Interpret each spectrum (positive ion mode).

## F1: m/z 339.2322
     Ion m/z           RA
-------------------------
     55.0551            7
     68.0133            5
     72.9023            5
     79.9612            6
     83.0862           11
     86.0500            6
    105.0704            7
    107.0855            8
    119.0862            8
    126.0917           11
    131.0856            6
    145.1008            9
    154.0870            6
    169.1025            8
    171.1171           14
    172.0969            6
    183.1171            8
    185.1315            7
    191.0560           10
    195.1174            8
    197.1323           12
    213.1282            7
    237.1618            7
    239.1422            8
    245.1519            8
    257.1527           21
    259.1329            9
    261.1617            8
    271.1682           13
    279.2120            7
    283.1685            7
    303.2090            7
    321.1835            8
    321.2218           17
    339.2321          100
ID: Best ion formula, uncertain: C23H31O2+. Eluted at 3.6 min.

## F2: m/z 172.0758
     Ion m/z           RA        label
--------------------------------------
     55.0187           70     C3H3O+
     55.0551            9
     56.9656            9
     57.0092            5
     70.8916            5
     72.0451           11    C3H6NO+
     83.0859           10
     89.0713           15
     89.9405            6
     92.9471            5
    100.1126            9
    107.9507            5
    122.0192           12
    125.9612           12
    130.0652           89     C9H8N+
    130.9662            6
    131.0860            8
    137.0358           15
    143.0858           13
    145.1020            6
    148.9770           38
    150.0141           29
    172.0755          100  precursor
ID: Tentatively Indole-3-propionic acid, O=C(O)CCc1c[nH]c2ccccc12 (C11H11NO2, [M+H-H2O]+). Class: Indoles and derivatives. Eluted at 3.7 min.
Chance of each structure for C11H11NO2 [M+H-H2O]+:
  Indole-3-propionic acid, O=C(O)CCc1c[nH]c2ccccc12: 53%
  none of these: 47%

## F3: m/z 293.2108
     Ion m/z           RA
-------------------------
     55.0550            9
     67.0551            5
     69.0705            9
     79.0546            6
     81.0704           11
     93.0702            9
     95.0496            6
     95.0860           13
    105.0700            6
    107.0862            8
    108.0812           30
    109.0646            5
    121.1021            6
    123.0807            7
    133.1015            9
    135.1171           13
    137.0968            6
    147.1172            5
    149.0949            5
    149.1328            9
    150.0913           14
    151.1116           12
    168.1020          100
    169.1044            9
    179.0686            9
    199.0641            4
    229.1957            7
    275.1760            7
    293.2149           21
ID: Composition C18H29O3+; not identified further. Some main peaks are unassigned, so the spectrum may be mixed. Eluted at 3.6 min.

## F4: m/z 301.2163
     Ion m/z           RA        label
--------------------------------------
     81.0706           15      C6H9+
     93.0704           11      C7H9+
     95.0862           23     C7H11+
    109.1019            9     C8H13+
    115.0137            7
    119.0859           13     C9H11+
    121.1014           18     C9H13+
    124.0760           12
    131.0860           10    C10H11+
    133.1015           11    C10H13+
    135.1168           16    C10H15+
    143.0854           13    C11H11+
    145.1011           15    C11H13+
    147.1170           12    C11H15+
    148.0755           84
    149.1327            9    C11H17+
    150.0910            9
    157.1011           12    C12H13+
    159.1166           10    C12H15+
    165.0918            8  C10H13O2+
    173.1329           12    C13H17+
    185.1336            9    C14H17+
    199.1479           10    C15H19+
    227.1423            9
    227.1792            8    C17H23+
    231.1483            8
    241.0971           29
    241.1948           10    C18H25+
    255.1131           12
    255.2106           10    C19H27+
    256.0970            8
    265.1961            9    C20H25+
    273.1601           13
    283.1744            8
    283.2056           36   C20H27O+
    301.2157          100  precursor
ID: Composition C20H29O2+; not identified further. Eluted at 3.5 min.
Chance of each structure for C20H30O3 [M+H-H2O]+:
  Oxymesterone, CC12CCC(=O)C(O)=C1CCC1C2CCC2(C)C1CCC2(C)O: 14%
  none of these: 86%

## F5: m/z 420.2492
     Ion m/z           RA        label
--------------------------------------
     81.0706            3
     83.0861            6     C6H11+
     84.0816            6    C5H10N+
    107.0860            4     C8H11+
    108.0806            4    C7H10N+
    126.0917            6   C7H12NO+
    128.0708           32  C6H10NO2+
    150.0916            4
    168.1020           30  C9H14NO2+
    173.1334            3
    174.1279           34   C12H16N+
    216.1384           12  C14H18NO+
    226.1232            3
    234.1489          100 C14H20NO2+
    235.1509            7
    251.1768            4
    258.1139            6
    259.1139            4
    293.1879           18
    295.1656           11 C15H23N2O4+
    359.2328           18 C21H31N2O3+
    420.2477           18  precursor
ID: Best ion formula, uncertain: C22H34N3O5+. Eluted at 3.6 min.

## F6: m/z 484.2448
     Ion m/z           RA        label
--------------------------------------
     65.9783            3
    119.0863            4
    121.0654            3
    155.8080            3
    180.1020            4 C10H14NO2+
    279.2491            3
    323.1384            4
    335.2374            4
    353.2478            9  C24H33O2+
    359.1605          100 C19H23N2O5+
    360.1638            8
    371.2566            7
    484.2427            5  precursor
ID: Best ion formula, uncertain: C26H34N3O6+. Eluted at 3.7 min.

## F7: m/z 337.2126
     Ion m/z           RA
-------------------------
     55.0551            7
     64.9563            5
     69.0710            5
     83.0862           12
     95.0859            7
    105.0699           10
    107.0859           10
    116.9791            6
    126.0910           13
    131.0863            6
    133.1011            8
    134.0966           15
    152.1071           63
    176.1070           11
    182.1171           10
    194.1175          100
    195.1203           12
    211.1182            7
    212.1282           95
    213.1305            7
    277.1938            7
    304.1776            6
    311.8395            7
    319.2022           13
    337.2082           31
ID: Best ion formula, uncertain: C21H30NaO2+. Another ion of the same compound would help confirm this. Some main peaks are unassigned, so the spectrum may be mixed. Eluted at 3.7 min.

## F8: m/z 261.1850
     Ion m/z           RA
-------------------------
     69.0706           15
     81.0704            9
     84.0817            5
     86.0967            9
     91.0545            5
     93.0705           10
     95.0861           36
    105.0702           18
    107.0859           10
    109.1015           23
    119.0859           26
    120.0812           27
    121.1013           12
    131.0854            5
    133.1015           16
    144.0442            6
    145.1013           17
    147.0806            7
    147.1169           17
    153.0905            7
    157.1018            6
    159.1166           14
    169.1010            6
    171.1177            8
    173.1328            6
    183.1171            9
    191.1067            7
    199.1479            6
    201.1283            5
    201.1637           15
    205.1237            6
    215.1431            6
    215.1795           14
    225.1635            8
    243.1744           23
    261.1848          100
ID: Mass differences fit H2O to 243.1744, 2 H2O to 225.1635, CH2O2 to 215.1795, C2H4O2 to 201.1637. By mass alone: 173.1328 C13H17+, 171.1177 C13H15+, 159.1166 C12H15+, 157.1018 C12H13+, 147.1169 C11H15+, 145.1013 C11H13+, 133.1015 C10H13+, 131.0854 C10H11+, 121.1013 C9H13+, 119.0859 C9H11+, 109.1015 C8H13+, 107.0859 C8H11+, 105.0702 C8H9+, 95.0861 C7H11+, 93.0705 C7H9+, 91.0545 C7H7+, 86.0967 C5H12N+, 81.0704 C6H9+. No confident formula. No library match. Eluted at 3.6 min.

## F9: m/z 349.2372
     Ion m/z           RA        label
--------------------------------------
     81.0705           14      C6H9+
     91.0546            6      C7H7+
     93.0704           13      C7H9+
     95.0861           16     C7H11+
    105.0703           16      C8H9+
    107.0860           14     C8H11+
    109.1014            6     C8H13+
    119.0856           10     C9H11+
    121.1015            9     C9H13+
    131.0855           10    C10H11+
    133.1011           14    C10H13+
    135.1168            7    C10H15+
    143.0856            6    C11H11+
    145.1011           16    C11H13+
    147.1169           17    C11H15+
    149.0961            8   C10H13O+
    157.1014            9    C12H13+
    159.1169           11    C12H15+
    163.1119           12   C11H15O+
    171.1164            9    C13H15+
    173.1328            7    C13H17+
    175.1120           10   C12H15O+
    183.1170            5    C14H15+
    185.1325            6    C14H17+
    189.1275            7   C13H17O+
    193.1223            7  C12H17O2+
    197.1326            5
    211.1480            7
    253.1954            6    C19H25+
    269.1899            5   C19H25O+
    277.1953           10    C21H25+
    283.2058            7   C20H27O+
    295.2064           17   C21H27O+
    313.2158           24  C21H29O2+
    331.2263           18  C21H31O3+
    349.2372          100  precursor
ID: Tentatively Alfadolone, CC12CC(=O)C3C(CCC4CC(O)CCC43C)C1CCC2C(=O)CO or a related isomer (C21H32O4, [M+H]+). Eluted at 3.6 min.
Chance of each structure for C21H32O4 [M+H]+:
  Alfadolone, CC12CC(=O)C3C(CCC4CC(O)CCC43C)C1CCC2C(=O)CO: 29%
  CC(=O)C1(O)CCC2C3CCC4CC(O)CCC4(C)C3C(=O)CC21C: 20%
  CC(=O)C1CCC2C3CCC4CC(O)C(O)CC4(C)C3C(=O)CC12C: 7%
  none of these: 44%

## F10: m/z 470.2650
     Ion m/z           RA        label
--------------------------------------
     55.0551            5      C4H7+
     83.0862           12     C6H11+
     95.0859            1
    108.0811            2
    122.0962            1
    124.0761            4
    126.0915           14   C7H12NO+
    134.0967            1
    150.0911            1
    152.0707            5  C8H10NO2+
    166.0864           25  C9H12NO2+
    167.0904            2
    178.0861            6 C10H12NO2+
    180.1020           11 C10H14NO2+
    181.1055            1
    194.0816            1
    213.1395            1
    271.1427            1
    272.1520            2
    285.1598            7 C17H21N2O2+
    303.1707            3
    327.1707            2
    344.1715            4
    345.1464            5
    345.1809          100 C19H25N2O4+
    346.1844            9
    470.2650           73  precursor
ID: Best ion formula, uncertain: C26H36N3O5+. Possibly formed in the source. Eluted at 3.6 min.

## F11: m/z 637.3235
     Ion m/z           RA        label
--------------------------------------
     83.0858            1
     86.0968            1
    140.0681            6
    180.1017            1
    211.1233            1
    271.1440            6 C16H19N2O2+
    285.1602            2
    329.1494            2
    343.1651           36 C19H23N2O4+
    344.1729          100 C19H24N2O4+•
    345.1767           11
    395.0536            1
    469.2567            7 C23H37N2O8+
    470.2616            2
    512.2402            4
    637.3254            7  precursor
ID: C34H45N4O8+; most likely C17H22N2O4 as [2M+H]+. No structure assigned. Another ion of the same compound would help confirm this. Eluted at 3.5 min.

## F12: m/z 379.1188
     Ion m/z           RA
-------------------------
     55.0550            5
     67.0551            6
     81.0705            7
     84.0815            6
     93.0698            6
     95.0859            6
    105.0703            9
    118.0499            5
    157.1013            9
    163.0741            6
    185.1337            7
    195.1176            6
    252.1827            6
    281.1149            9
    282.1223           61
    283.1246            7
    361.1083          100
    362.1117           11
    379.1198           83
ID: Mass differences fit H2O to 361.1083. By mass alone: 157.1013 C12H13+, 118.0499 C4H8NO3+, 105.0703 C8H9+, 95.0859 C7H11+, 93.0698 C7H9+, 84.0815 C5H10N+, 81.0705 C6H9+. No confident formula. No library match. Eluted at 3.7 min.

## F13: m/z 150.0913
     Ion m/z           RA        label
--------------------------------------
     55.0189            3     C3H3O+
     56.0501            3     C3H6N+
     79.0548            3      C6H7+
     93.0705            9      C7H9+
    105.0705            7      C8H9+
    107.0494            4     C7H7O+
    107.0859           12     C8H11+
    108.0813           15    C7H10N+
    109.1017            4
    111.8790            4
    116.9665            4
    121.0646            5     C8H9O+
    121.1013            7
    122.0198           14
    122.0963            3    C8H12N+
    123.0814            4    C8H11O+
    131.0856            6
    144.9834            4
    150.0912          100  precursor
ID: Best ion formula, uncertain: C9H12NO+. Eluted at 3.7 min.
Chance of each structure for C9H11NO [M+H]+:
  3-(2-Furanylmethylene)pyrrolidine, C(=C1CCNC1)c1ccco1: 13%
  6-methyl-1,3-dihydroazonin-2-one, CC1=CC=CNC(=O)CC=C1: 6%
  none of these: 81%

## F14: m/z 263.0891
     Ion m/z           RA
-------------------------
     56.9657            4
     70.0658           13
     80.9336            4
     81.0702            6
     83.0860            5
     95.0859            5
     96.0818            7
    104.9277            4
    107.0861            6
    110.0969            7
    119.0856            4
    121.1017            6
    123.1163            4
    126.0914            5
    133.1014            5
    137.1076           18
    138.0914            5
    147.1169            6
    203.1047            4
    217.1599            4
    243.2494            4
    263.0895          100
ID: By mass alone: 133.1014 C10H13+, 126.0914 C7H12NO+, 121.1017 C9H13+, 119.0856 C9H11+, 110.0969 C7H12N+, 107.0861 C8H11+, 95.0859 C7H11+, 83.0860 C6H11+, 81.0702 C6H9+. No confident formula. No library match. Eluted at 3.8 min.

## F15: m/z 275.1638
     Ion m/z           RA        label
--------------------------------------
     55.0550            6      C4H7+
     81.0704            6      C6H9+
     83.0496            5     C5H7O+
     93.0704            6      C7H9+
     95.0494            4     C6H7O+
     95.0862            9     C7H11+
     97.0653            8     C6H9O+
    107.0858            5     C8H11+
    119.0855            6     C9H11+
    121.1013            8     C9H13+
    133.1015            7    C10H13+
    138.0548            4
    145.1012            8    C11H13+
    147.0807            8   C10H11O+
    147.1165            7    C11H15+
    150.0915           13
    159.0804            4   C11H11O+
    159.1175            7    C12H15+
    169.1011            8    C13H13+
    171.1174           22    C13H15+
    172.1210            4
    173.0965           11   C12H13O+
    173.1328           10    C13H17+
    183.1176            6    C14H15+
    187.1113            6   C13H15O+
    210.1859           11
    211.1485           12    C16H19+
    211.1887            5
    217.1212            4
    228.1968            8
    229.1225            7  C15H17O2+
    229.1587           35   C16H21O+
    229.1963           10
    257.1168            7
    257.1538            5  C17H21O2+
    275.1643          100  precursor
ID: C17H23O3+; most likely C17H22O3 as [M+H]+. No structure assigned. Eluted at 3.5 min.
Chance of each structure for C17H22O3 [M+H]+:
  CC12CCCC3(OC1=O)C2CC=C1CC(=O)CCC13C: 33%
  CC12CCC(=O)C=C1CCC1C2=CCCC1(C)C(=O)O: 6%
  CC1(C(=O)O)CCCC2(C)C3=CC(=O)CCC3=CCC12: 5%
  none of these: 56%

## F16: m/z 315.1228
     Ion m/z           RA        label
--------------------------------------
     81.0706           10      C6H9+
     91.0548            4
     93.0705            5      C7H9+
     95.0861            7     C7H11+
    105.0703            9      C8H9+
    107.0495           25     C7H7O+
    107.0861            7     C8H11+
    109.1014            5     C8H13+
    119.0856            6     C9H11+
    121.0653            4     C8H9O+
    121.1014            4
    123.0443           14    C7H7O2+
    131.0859            4    C10H11+
    133.0650          100     C9H9O+
    133.1015            7    C10H13+
    134.0681            4
    135.1174            3
    145.0645            6    C10H9O+
    145.1013            6    C11H13+
    147.1169           14    C11H15+
    149.0599           19    C9H9O2+
    157.1010            4
    159.1168            7    C12H15+
    161.1323            4
    165.0550           10    C9H9O3+
    173.1324            3
    187.1481            5
    255.2109            3
    261.0899            4
    269.1898            3
    279.1020           14  C18H15O3+
    279.2112            4
    297.1121           23  C18H17O4+
    297.1880            3
    297.2215           10
    315.1230            6  precursor
ID: Tentatively 6-Hydroxyenterolactone, O=C1OCC(Cc2cccc(O)c2)C1Cc1cc(O)ccc1O or a related isomer (C18H18O5, [M+H]+). Class: Furanoid lignans. Eluted at 3.6 min.
Chance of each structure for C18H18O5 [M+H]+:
  5-Hydroxyenterolactone, O=C1OCC(Cc2cccc(O)c2)C1Cc1cc(O)cc(O)c1: 26%
  4'-Hydroxyenterolactone, O=C1OCC(Cc2ccc(O)c(O)c2)C1Cc1cccc(O)c1: 10%
  4-Hydroxyenterolactone, O=C1OCC(Cc2cccc(O)c2)C1Cc1ccc(O)c(O)c1: 8%
  6'-Hydroxyenterolactone, O=C1OCC(Cc2cc(O)ccc2O)C1Cc1cccc(O)c1: 4%
  6-Hydroxyenterolactone, O=C1OCC(Cc2cccc(O)c2)C1Cc1cc(O)ccc1O: 4%
  none of these: 48%

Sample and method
Source: Rattus norvegicus
Acquired on: Q Exactive
Sample: strain: Sprague Dawley; material: feces; latitude and longitude as deposited: 42.06 N, 87.67 W; method: C18 reverse phase, positive mode, Q Exactive; treatment: prebiotic diet (GOS and polydextrose); time: time point 3; extract: methanol-water methanol-water (1:1); sleep: ad libitum
Data set: ONR Primary - Stool and Plasma
